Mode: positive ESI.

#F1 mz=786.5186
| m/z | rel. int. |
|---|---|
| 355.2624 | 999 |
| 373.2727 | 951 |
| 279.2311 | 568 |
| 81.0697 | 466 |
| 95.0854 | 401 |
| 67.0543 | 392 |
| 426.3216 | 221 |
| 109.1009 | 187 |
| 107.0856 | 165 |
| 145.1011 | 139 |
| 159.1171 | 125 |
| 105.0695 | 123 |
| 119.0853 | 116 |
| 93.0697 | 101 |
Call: Fragments with one fitting formula: 159.1171 C12H15+, 145.1011 C11H13+, 119.0853 C9H11+, 109.1009 C8H13+, 107.0856 C8H11+, 105.0695 C8H9+, 95.0854 C7H11+, 93.0697 C7H9+, 81.0697 C6H9+, 67.0543 C5H7+. RT 372 s.

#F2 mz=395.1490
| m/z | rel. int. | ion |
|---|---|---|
| 107.0490 | 999 | C7H7O+ |
| 301.1064 | 466 | C17H17O5+ (loss of C6H6O) |
| 195.0650 | 395 | C10H11O4+ |
| 177.0544 | 217 | C10H9O3+ |
| 289.1066 | 206 | C16H17O5+ |
| 153.0544 | 186 | C8H9O3+ |
| 183.0650 | 109 | C9H11O4+ |
| 149.0597 | 44 | C9H9O2+ |
| 207.0647 | 42 | C11H11O4+ |
Call: Tentatively COc1cc(O)c(Cc2ccccc2O)c(O)c1C(=O)CCc1ccc(O)cc1 (C23H22O6, [M+H]+). Likely class: Diarylheptanoids. (p = 0.60). RT 392 s.
Structure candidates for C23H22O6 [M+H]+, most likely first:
COc1cc(O)c(Cc2ccccc2O)c(O)c1C(=O)CCc1ccc(O)cc1, p=60%
other, p=40%

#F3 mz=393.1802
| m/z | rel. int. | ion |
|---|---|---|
| 393.1798 | 999 | precursor |
| 299.0552 | 501 |  |
| 287.1380 | 378 | C16H19N2O3+ |
| 107.0490 | 293 | C7H7O+ |
| 299.1389 | 190 | C17H19N2O3+ (loss of C6H6O) |
| 243.1480 | 177 | C15H19N2O+ |
| 245.1276 | 158 | C14H17N2O2+ |
| 227.1166 | 96 | C14H15N2O+ |
| 179.0337 | 96 | C9H7O4+ |
| 287.0539 | 84 |  |
| 244.1198 | 79 | C14H16N2O2+• |
| 319.1441 | 65 | C20H19N2O2+ (loss of C3H6O2) |
| 81.0696 | 64 | C6H9+ |
| 67.0542 | 61 | C5H7+ |
Call: Ion formula probably C23H25N2O4+. This scan alone may not settle the call. (p = 0.74). RT 367 s.

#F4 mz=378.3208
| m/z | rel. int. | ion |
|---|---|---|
| 165.0180 | 999 |  |
| 279.2313 | 699 | C18H31O2+ (loss of C2H13NO3) |
| 95.0854 | 573 | C7H11+ |
| 67.0543 | 433 | C5H7+ |
| 81.0698 | 413 | C6H9+ |
| 297.2417 | 410 | C18H33O3+ (loss of C2H11NO2) |
| 297.2050 | 361 |  |
| 285.0750 | 316 |  |
| 79.0541 | 257 | C6H7+ |
| 107.0489 | 225 | C7H7O+ |
| 93.0696 | 224 | C7H9+ |
| 183.0284 | 217 |  |
| 107.0854 | 205 | C8H11+ |
| 273.0752 | 179 |  |
Call: Likely formula C20H40O5 ([M+NH4]+, ion C20H44NO5+). (p = 0.80). RT 351 s.

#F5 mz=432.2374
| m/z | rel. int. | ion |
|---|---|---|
| 105.0698 | 999 | C8H9+ |
| 121.0646 | 261 | C8H9O+ |
| 93.0697 | 134 | C7H9+ |
| 69.0334 | 81 | C4H5O+ |
| 387.1794 | 78 | C22H27O6+ (loss of C2H7N) |
| 95.0854 | 73 | C7H11+ |
| 55.0545 | 57 | C4H7+ |
| 129.0543 | 49 | C6H9O3+ |
| 267.1215 | 49 | C14H19O5+ |
| 81.0695 | 48 | C6H9+ |
| 121.1015 | 43 | C9H13+ |
Call: Ion formula probably C24H34NO6+. (p = 0.85). RT 379 s.

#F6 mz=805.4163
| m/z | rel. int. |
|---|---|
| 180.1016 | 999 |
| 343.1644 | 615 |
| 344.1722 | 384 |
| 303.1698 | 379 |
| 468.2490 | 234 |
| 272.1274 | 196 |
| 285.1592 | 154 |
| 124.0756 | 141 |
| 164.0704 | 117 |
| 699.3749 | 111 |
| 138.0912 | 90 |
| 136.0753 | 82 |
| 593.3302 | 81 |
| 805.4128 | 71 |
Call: Fragments with one fitting formula: 138.0912 C8H12NO+, 136.0753 C8H10NO+, 124.0756 C7H10NO+. RT 358 s.

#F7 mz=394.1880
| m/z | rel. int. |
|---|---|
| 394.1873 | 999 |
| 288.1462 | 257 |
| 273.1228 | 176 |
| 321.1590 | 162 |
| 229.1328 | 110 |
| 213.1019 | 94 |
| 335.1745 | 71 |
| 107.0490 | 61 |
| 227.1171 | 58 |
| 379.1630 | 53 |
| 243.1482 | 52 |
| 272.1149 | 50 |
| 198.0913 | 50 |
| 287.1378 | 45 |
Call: Likely metal adduct ion. (p = 0.58). RT 370 s.

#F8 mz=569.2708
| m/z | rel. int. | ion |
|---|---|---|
| 88.0392 | 999 | C3H6NO2+ |
| 569.2697 | 170 | precursor |
| 79.0541 | 163 | C6H7+ |
| 91.0540 | 161 | C7H7+ |
| 480.2216 | 145 | C25H38NO4S2+ (loss of C3H7NO2) |
| 67.0542 | 142 | C5H7+ |
| 105.0699 | 119 | C8H9+ |
| 81.0698 | 114 | C6H9+ |
| 117.0697 | 112 | C9H9+ |
| 119.0853 | 95 | C9H11+ |
| 93.0698 | 90 | C7H9+ |
| 131.0853 | 89 | C10H11+ |
| 70.0286 | 87 | C3H4NO+ |
| 95.0855 | 87 | C7H11+ |
Call: Likely formula C28H44N2O6S2 ([M+H]+, ion C28H45N2O6S2+). (p = 0.78). RT 364 s.

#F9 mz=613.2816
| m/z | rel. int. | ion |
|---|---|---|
| 462.2660 | 999 |  |
| 126.0217 | 686 | C2H8NO3S+ |
| 480.2767 | 559 |  |
| 498.2872 | 452 |  |
| 337.2517 | 286 |  |
| 209.1321 | 223 |  |
| 319.2411 | 191 |  |
| 516.2971 | 182 | C26H46NO7S+ (loss of H3NO3S) |
| 227.1425 | 179 | C16H19O+ |
| 213.1634 | 131 | C16H21+ |
| 107.0852 | 128 | C8H11+ |
| 157.1011 | 126 | C12H13+ |
| 159.1168 | 121 | C12H15+ |
| 208.0639 | 115 | C7H14NO4S+ |
Call: Ion formula C26H49N2O10S2+; adduct and structure open. Likely class: Steroids and steroid derivatives. (p = 0.97). RT 378 s.

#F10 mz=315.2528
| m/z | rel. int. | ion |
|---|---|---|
| 279.2311 | 999 | C18H31O2+ (loss of 2 H2O) |
| 81.0698 | 909 | C6H9+ |
| 95.0854 | 707 | C7H11+ |
| 67.0542 | 682 | C5H7+ |
| 69.0698 | 310 | C5H9+ |
| 121.1011 | 289 | C9H13+ |
| 93.0698 | 283 | C7H9+ |
| 55.0544 | 249 | C4H7+ |
| 203.1271 | 248 | C10H19O4+ |
| 109.1010 | 247 | C8H13+ |
| 123.1166 | 228 | C9H15+ |
| 113.0959 | 202 | C7H13O+ |
| 79.0540 | 191 | C6H7+ |
| 139.1117 | 180 | C9H15O+ |
Call: A weak lead: FA 18:1;O2, C18H34O4, [M+H]+. (p = 0.55). RT 351 s.

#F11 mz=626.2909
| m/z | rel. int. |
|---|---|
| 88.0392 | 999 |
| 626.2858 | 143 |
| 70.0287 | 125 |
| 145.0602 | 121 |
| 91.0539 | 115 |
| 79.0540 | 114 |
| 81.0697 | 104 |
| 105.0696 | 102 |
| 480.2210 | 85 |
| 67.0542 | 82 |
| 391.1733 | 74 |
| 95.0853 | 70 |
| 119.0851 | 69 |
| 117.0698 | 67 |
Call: Fragments with one fitting formula: 145.0602 C5H9N2O3+, 119.0851 C9H11+, 117.0698 C9H9+, 105.0696 C8H9+, 95.0853 C7H11+, 91.0539 C7H7+, 88.0392 C3H6NO2+, 81.0697 C6H9+, 79.0540 C6H7+, 70.0287 C3H4NO+, 67.0542 C5H7+. Formula candidates: C29H44N3O12+, score 0.14. RT 353 s.

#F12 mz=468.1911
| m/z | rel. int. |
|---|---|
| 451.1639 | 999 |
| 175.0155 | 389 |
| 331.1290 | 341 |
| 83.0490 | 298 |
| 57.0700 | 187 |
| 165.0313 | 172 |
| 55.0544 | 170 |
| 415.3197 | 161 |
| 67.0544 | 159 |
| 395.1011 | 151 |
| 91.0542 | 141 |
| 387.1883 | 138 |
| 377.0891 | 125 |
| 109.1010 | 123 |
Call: Losses from the precursor: NH3 to 451.1639. Fragments with one fitting formula: 109.1010 C8H13+, 91.0542 C7H7+, 83.0490 C5H7O+, 67.0544 C5H7+, 57.0700 C4H9+, 55.0544 C4H7+. Formula candidates: C19H36NO8P2+, score 0.13. RT 385 s.

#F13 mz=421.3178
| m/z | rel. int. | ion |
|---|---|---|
| 376.2587 | 999 | C21H34N3O3+ (loss of C2H7N) |
| 57.0701 | 240 | C4H9+ |
| 302.1862 | 102 | C19H26O3+• |
| 293.1852 | 67 | C16H25N2O3+ |
| 421.3147 | 57 | precursor |
| 209.1292 | 54 | C11H17N2O2+ |
| 275.1739 | 50 |  |
| 71.0856 | 41 | C5H11+ |
Call: Ion formula probably C23H41N4O3+. (p = 0.67). RT 390 s.

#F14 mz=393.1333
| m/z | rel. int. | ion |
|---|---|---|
| 376.2584 | 999 |  |
| 179.0336 | 638 | C9H7O4+ |
| 299.0908 | 331 | C17H15O5+ (loss of C6H6O) |
| 287.0909 | 244 | C16H15O5+ |
| 57.0700 | 195 | C4H9+ |
| 197.0442 | 133 | C9H9O5+ |
| 107.0490 | 129 | C7H7O+ |
| 167.0336 | 127 | C8H7O4+ |
| 149.0232 | 92 | C8H5O3+ |
| 302.1856 | 87 |  |
| 147.0439 | 78 | C9H7O2+ |
| 209.1279 | 59 |  |
| 275.1747 | 49 |  |
| 293.1852 | 49 |  |
Call: Ion formula C23H21O6+; adduct and structure open. Likely class: Diarylheptanoids. (p = 1.00). RT 391 s.

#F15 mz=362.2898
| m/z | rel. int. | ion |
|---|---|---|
| 109.1010 | 999 | C8H13+ |
| 187.1325 | 953 | C10H19O3+ |
| 67.0542 | 937 | C5H7+ |
| 173.1171 | 800 | C9H17O3+ |
| 81.0697 | 618 | C6H9+ |
| 277.2151 | 614 | C18H29O2+ (loss of CH11NO3) |
| 125.0960 | 447 | C8H13O+ |
| 203.1268 | 441 | C10H19O4+ |
| 55.0544 | 415 | C4H7+ |
| 155.1064 | 405 | C9H15O2+ |
| 195.1373 | 376 | C12H19O2+ |
| 93.0697 | 375 | C7H9+ |
| 97.1010 | 353 | C7H13+ |
| 107.0854 | 349 | C8H11+ |
Call: Likely formula C19H36O5 ([M+NH4]+, ion C19H40NO5+). Likely class: Fatty Acyls. (p = 0.99). RT 385 s.

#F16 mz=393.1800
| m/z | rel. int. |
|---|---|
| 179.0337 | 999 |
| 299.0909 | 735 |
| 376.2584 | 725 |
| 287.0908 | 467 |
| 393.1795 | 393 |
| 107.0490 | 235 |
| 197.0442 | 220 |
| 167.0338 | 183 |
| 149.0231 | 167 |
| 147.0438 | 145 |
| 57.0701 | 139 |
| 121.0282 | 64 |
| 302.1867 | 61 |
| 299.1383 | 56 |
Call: Ion formula probably C23H25N2O4+. This scan alone may not settle the call. RT 392 s.

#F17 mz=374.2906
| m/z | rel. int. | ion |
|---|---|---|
| 99.0803 | 999 | C6H11O+ |
| 125.0231 | 394 | C6H5O3+ |
| 71.0855 | 295 | C5H11+ |
| 81.0697 | 263 | C6H9+ |
| 189.1119 | 215 | C9H17O4+ |
| 125.0960 | 204 | C8H13O+ |
| 67.0541 | 192 | C5H7+ |
| 55.0544 | 189 | C4H7+ |
| 95.0855 | 189 | C7H11+ |
| 79.0540 | 174 | C6H7+ |
| 119.0853 | 147 | C9H11+ |
| 123.0804 | 145 | C8H11O+ |
| 93.0695 | 144 | C7H9+ |
| 107.0853 | 142 | C8H11+ |
Call: Ion formula probably C20H40NO5+. (p = 0.69). RT 361 s.

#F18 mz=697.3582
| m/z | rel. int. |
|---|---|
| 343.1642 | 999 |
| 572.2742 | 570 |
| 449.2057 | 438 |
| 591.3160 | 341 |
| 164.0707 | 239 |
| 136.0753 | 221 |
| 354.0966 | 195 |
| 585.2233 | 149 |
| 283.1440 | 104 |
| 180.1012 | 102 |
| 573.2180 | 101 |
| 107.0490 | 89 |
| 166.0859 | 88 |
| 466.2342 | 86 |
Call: Fragments with one fitting formula: 136.0753 C8H10NO+, 107.0490 C7H7O+. RT 384 s.

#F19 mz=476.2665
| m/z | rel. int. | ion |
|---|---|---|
| 343.2622 | 999 |  |
| 325.2521 | 382 |  |
| 81.0698 | 240 | C6H9+ |
| 361.2722 | 201 |  |
| 107.0854 | 200 | C8H11+ |
| 93.0698 | 189 | C7H9+ |
| 95.0852 | 170 | C7H11+ |
| 121.1011 | 168 | C9H13+ |
| 109.1014 | 156 | C8H13+ |
| 105.0696 | 138 | C8H9+ |
| 307.2426 | 135 |  |
| 67.0543 | 131 | C5H7+ |
| 147.1157 | 130 | C11H15+ |
| 133.1012 | 121 | C10H13+ |
Call: Likely formula C23H38O7S ([M+NH4]+, ion C23H42NO7S+). Likely class: Steroids and steroid derivatives. (p = 0.94). RT 365 s.
Structure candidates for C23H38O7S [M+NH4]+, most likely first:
CC(CC(=O)O)C1CCC2C3C(O)CC4CC(OS(=O)(=O)O)CCC4(C)C3CCC12C (in silico), p=7%
CC(CC(=O)O)C1CCC2C3C(OS(=O)(=O)O)CC4CC(O)CCC4(C)C3CCC12C (in silico), p=6%
Deoxycholic acid 3-sulfate, CC(CCC(=O)O)C1CCC2C3CCC4CC(OS(=O)(=O)O)CCC4(C)C3CC(O)C12, p=3%
other, p=84%

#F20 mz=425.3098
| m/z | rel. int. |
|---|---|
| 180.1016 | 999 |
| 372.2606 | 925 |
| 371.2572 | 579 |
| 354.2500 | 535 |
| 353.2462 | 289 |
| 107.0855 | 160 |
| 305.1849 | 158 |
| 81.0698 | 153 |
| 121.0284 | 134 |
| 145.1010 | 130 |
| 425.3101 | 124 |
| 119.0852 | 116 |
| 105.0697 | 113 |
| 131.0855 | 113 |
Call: Ion formula C24H42NO5+; adduct and structure open. Likely class: Steroids and steroid derivatives. What was isolated is the M+1 isotope of that ion. (p = 0.98). RT 369 s.

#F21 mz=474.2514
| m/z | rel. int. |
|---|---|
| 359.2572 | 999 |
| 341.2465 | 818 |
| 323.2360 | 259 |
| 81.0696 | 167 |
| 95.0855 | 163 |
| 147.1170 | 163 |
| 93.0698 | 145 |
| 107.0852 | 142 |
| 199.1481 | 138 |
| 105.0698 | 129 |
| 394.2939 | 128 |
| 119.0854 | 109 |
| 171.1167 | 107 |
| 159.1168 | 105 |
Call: Ion formula probably C23H40NO7S+. RT 360 s.

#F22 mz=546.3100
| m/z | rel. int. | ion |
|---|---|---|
| 413.3033 | 999 |  |
| 466.3521 | 709 | C27H48NO5+ (loss of SO3) |
| 395.2931 | 364 |  |
| 81.0698 | 328 | C6H9+ |
| 95.0855 | 304 | C7H11+ |
| 293.2094 | 258 |  |
| 107.0852 | 250 | C8H11+ |
| 67.0542 | 245 | C5H7+ |
| 145.1005 | 218 | C11H13+ |
| 93.0696 | 190 | C7H9+ |
| 69.0698 | 186 | C5H9+ |
| 79.0541 | 163 | C6H7+ |
| 121.1010 | 157 | C9H13+ |
| 109.1010 | 155 | C8H13+ |
Call: Ion formula C27H48NO8S+; adduct and structure open. Likely class: Steroids and steroid derivatives. This scan alone may not settle the call. (p = 0.92). RT 384 s.

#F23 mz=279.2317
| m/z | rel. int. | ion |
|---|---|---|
| 81.0697 | 999 | C6H9+ |
| 149.0231 | 959 |  |
| 67.0542 | 923 | C5H7+ |
| 95.0853 | 808 | C7H11+ |
| 279.2307 | 801 | precursor |
| 219.0563 | 498 |  |
| 201.0462 | 382 |  |
| 109.1009 | 274 | C8H13+ |
| 79.0541 | 180 | C6H7+ |
| 137.1322 | 171 | C10H17+ |
| 121.1011 | 167 | C9H13+ |
| 55.0544 | 147 | C4H7+ |
| 69.0697 | 136 | C5H9+ |
| 93.0698 | 130 | C7H9+ |
Call: A weak lead: FA 18:2;O, C18H32O3, [M+H-H2O]+. (p = 0.54). RT 351 s.

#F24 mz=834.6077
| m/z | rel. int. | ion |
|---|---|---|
| 355.2621 | 999 | C24H35O2+ |
| 373.2724 | 836 | C24H37O3+ |
| 426.3200 | 322 | C24H44NO5+ |
| 145.1011 | 105 | C11H13+ |
| 213.1635 | 99 | C16H21+ |
| 159.1166 | 98 | C12H15+ |
| 107.0854 | 90 | C8H11+ |
| 391.2827 | 77 | C24H39O4+ |
| 81.0697 | 73 | C6H9+ |
| 119.0853 | 73 | C9H11+ |
| 133.1009 | 72 | C10H13+ |
| 105.0697 | 67 | C8H9+ |
| 147.1168 | 66 | C11H15+ |
| 199.1480 | 66 | C15H19+ |
Call: Tentatively cholic acid, CC(CCC(=O)O)C1CCC2C3C(O)CC4CC(O)CCC4(C)C3CC(O)C12C (C24H40O5, [2M+NH4]+). Likely class: Steroids and steroid derivatives. This ion alone may not settle the call. (p = 0.53). RT 377 s.

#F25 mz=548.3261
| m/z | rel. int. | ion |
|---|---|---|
| 397.3099 | 999 |  |
| 415.3204 | 952 |  |
| 81.0698 | 344 | C6H9+ |
| 95.0854 | 308 | C7H11+ |
| 67.0543 | 286 | C5H7+ |
| 93.0697 | 280 | C7H9+ |
| 107.0853 | 253 | C8H11+ |
| 109.1012 | 243 | C8H13+ |
| 145.1009 | 213 | C11H13+ |
| 159.1166 | 213 | C12H15+ |
| 119.0855 | 210 | C9H11+ |
| 105.0698 | 202 | C8H9+ |
| 79.0542 | 191 | C6H7+ |
| 133.1011 | 187 | C10H13+ |
Call: Likely formula C27H46O8S ([M+NH4]+, ion C27H50NO8S+). Likely class: Steroids and steroid derivatives. (p = 0.97). RT 388 s.

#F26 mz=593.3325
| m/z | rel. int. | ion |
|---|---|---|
| 180.1016 | 999 | C10H14NO2+ |
| 303.1697 | 520 | C17H23N2O3+ |
| 124.0756 | 205 | C7H10NO+ |
| 468.2480 | 69 | C26H34N3O5+ |
| 138.0912 | 63 | C8H12NO+ |
| 344.1712 | 61 |  |
| 136.0755 | 55 | C8H10NO+ |
| 343.1646 | 50 | C19H23N2O4+ |
| 164.0705 | 50 | C9H10NO2+ |
Call: [M+H]+ of C33H44N4O6, probably Urobilinogen, CCC1=C(C)C(Cc2[nH]c(Cc3[nH]c(CC4NC(=O)C(C)=C4CC)c(C)c3CCC(=O)O)c(CCC(=O)O)c2C)NC1=O. Likely class: Tetrapyrroles and derivatives. (p = 0.71). RT 368 s.
Structure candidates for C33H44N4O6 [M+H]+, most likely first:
Urobilinogen, CCC1=C(C)C(Cc2[nH]c(Cc3[nH]c(CC4NC(=O)C(C)=C4CC)c(C)c3CCC(=O)O)c(CCC(=O)O)c2C)NC1=O, p=71%
CCC1=C(C)C(Cc2[nH]c(Cc3[nH]c(CC4NC(=O)C(CC)=C4C)c(C)c3CCC(=O)O)c(CCC(=O)O)c2C)NC1=O, p=6%
other, p=23%

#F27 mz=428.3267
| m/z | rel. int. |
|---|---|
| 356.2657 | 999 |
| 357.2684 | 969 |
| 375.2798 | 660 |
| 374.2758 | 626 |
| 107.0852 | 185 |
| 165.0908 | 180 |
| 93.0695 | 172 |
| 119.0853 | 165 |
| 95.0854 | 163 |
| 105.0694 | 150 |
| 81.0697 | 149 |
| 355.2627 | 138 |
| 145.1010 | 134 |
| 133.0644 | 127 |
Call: Ion formula probably C24H44NO5+. What was isolated is the M+2 isotope of that ion. RT 377 s.

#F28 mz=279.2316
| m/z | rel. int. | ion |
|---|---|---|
| 149.0231 | 999 |  |
| 67.0542 | 651 | C5H7+ |
| 219.0564 | 611 |  |
| 81.0697 | 581 | C6H9+ |
| 95.0854 | 541 | C7H11+ |
| 201.0461 | 383 |  |
| 279.2308 | 252 | precursor |
| 109.1008 | 184 | C8H13+ |
| 123.1165 | 131 | C9H15+ |
| 55.0543 | 102 | C4H7+ |
| 173.0510 | 93 |  |
| 107.0852 | 92 | C8H11+ |
| 137.1325 | 89 | C10H17+ |
| 69.0698 | 88 | C5H9+ |
Call: Ion formula C18H31O2+; adduct and structure open. Likely class: Fatty Acyls. May be an in-source fragment. (p = 0.99). RT 379 s.

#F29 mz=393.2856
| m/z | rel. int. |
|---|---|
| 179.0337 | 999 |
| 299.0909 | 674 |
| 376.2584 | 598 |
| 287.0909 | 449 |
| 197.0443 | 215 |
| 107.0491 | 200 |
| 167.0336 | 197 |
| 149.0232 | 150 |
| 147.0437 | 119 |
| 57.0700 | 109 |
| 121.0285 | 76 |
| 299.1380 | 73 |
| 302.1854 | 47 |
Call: Ion formula C21H37N4O3+; adduct and structure open. RT 393 s.

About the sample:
Species: Mus musculus
Mass spectrometer: Q Exactive
Title: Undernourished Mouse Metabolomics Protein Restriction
